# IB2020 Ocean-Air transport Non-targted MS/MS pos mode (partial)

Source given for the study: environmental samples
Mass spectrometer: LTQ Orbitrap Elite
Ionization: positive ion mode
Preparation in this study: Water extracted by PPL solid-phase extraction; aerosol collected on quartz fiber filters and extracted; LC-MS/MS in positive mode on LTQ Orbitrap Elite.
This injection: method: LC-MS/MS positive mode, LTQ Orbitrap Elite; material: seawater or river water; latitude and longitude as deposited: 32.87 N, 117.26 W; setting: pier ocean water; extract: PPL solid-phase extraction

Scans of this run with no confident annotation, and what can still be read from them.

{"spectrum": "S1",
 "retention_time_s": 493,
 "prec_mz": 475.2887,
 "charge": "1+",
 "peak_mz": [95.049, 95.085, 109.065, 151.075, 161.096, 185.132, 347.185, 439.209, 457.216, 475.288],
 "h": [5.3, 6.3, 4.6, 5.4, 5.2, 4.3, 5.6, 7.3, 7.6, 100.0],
 "ion": ["C6H7O+", "C7H11+", "C7H9O+", "C9H11O2+", "C11H13O+", "C14H17+", "", "", "", "C22H44NaO9+ (precursor)"]}
Interpretation: Best ion formula, uncertain: C22H44NaO9+. This ion alone may not settle the call.

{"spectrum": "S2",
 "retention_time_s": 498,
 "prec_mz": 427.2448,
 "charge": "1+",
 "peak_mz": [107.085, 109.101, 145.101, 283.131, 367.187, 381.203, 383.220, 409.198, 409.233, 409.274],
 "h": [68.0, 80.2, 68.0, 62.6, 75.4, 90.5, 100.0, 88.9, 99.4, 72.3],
 "ion": ["C8H11+", "C8H13+", "C11H13+", "", "C21H28NaO4+ loss of C3H8O", "C22H30NaO4+ loss of C2H6O", "", "", "C24H34NaO4+ loss of H2O", ""]}
Interpretation: Best ion formula, uncertain: C24H36NaO5+.

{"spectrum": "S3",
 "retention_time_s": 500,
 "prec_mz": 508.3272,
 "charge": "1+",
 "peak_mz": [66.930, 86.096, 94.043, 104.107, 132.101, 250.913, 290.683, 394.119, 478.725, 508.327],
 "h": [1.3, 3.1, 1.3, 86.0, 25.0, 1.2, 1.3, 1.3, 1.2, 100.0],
 "ion": ["", "", "", "C5H14NO+", "C6H14NO2+", "", "", "", "", "C28H46NO7+ (precursor)"]}
Interpretation: [M+H]+ of C28H45NO7; probably CCC=CCC=CCC=CCC=CCC=CCC(=O)OCC(O)COC(OCC[N+](C)(C)C)C(=O)[O-] or a near isomer.
Structure candidates for C28H45NO7 [M+H]+, most likely first: CCC=CCC=CCC=CCC=CCC=CCC(=O)OCC(O)COC(OCC[N+](C)(C)C)C(=O)[O-] 0.71 | none of these 0.29

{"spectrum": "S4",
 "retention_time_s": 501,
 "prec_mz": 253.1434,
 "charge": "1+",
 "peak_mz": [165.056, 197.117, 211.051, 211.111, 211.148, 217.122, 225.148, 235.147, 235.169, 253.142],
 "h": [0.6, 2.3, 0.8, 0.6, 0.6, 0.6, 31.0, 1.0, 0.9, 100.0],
 "ion": ["", "C11H17O3+ loss of C3H4O", "", "", "", "", "C13H21O3+ loss of CO", "", "", "C14H21O4+ (precursor)"]}
Interpretation: Best ion formula, uncertain: C14H21O4+.

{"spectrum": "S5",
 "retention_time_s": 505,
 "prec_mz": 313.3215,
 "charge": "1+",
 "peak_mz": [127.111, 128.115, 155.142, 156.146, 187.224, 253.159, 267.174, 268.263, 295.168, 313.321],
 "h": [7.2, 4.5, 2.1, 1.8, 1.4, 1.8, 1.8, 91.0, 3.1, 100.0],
 "ion": ["C8H15O+", "", "", "", "", "", "", "C17H34NO+ loss of C2H7N", "", "C19H41N2O+ (precursor)"]}
Interpretation: Tentatively N-[3-(dimethylamino)propyl]tetradecanamide, CCCCCCCCCCCCCC(=O)NCCCN(C)C or a related isomer (C19H40N2O, [M+H]+). Class: Fatty Acyls.
Structure candidates for C19H40N2O [M+H]+, most likely first: N-[3-(dimethylamino)propyl]tetradecanamide, CCCCCCCCCCCCCC(=O)NCCCN(C)C 0.65 | none of these 0.35

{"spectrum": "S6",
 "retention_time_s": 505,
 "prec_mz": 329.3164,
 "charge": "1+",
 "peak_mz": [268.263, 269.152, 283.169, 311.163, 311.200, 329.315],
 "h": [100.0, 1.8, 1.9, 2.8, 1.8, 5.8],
 "ion": ["C17H34NO+ loss of C2H7NO", "", "", "", "", "C19H41N2O2+ (precursor)"]}
Interpretation: Tentatively N,N-dimethyl-3-(tetradecanoylamino)propan-1-amine oxide, CCCCCCCCCCCCCC(=O)NCCC[N+](C)(C)[O-] or a related isomer (C19H40N2O2, [M+H]+).
Structure candidates for C19H40N2O2 [M+H]+, most likely first: N,N-dimethyl-3-(tetradecanoylamino)propan-1-amine oxide, CCCCCCCCCCCCCC(=O)NCCC[N+](C)(C)[O-] 0.65 | none of these 0.35

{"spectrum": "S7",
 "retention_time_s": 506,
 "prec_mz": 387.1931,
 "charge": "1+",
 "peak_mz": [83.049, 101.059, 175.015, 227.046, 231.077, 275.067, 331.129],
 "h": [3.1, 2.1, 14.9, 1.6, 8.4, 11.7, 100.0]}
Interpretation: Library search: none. Tentative formulas, best first: C19H32O6P+ (score 0.58, explains 100%); C24H28NaO3+ (score 0.10, explains 100%). Under C19H32O6P+: peaks explained: 331.129 C15H24O6P+, 275.067 C11H16O6P+, 231.077 C10H16O4P+, 175.015 C6H8O4P+. Neutral losses: C4H8 to 331.129.

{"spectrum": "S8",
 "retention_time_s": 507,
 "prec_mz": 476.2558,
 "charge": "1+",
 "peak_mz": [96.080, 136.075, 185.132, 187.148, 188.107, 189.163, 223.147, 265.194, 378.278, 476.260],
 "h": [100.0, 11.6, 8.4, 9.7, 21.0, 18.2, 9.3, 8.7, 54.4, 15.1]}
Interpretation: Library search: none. Tentative formulas, best first: C26H39NO5P+ (score 0.29, explains 93%). Neutral losses: H3PO4 to 378.278. By mass alone: 136.075 C8H10NO+, 96.080 C6H10N+.
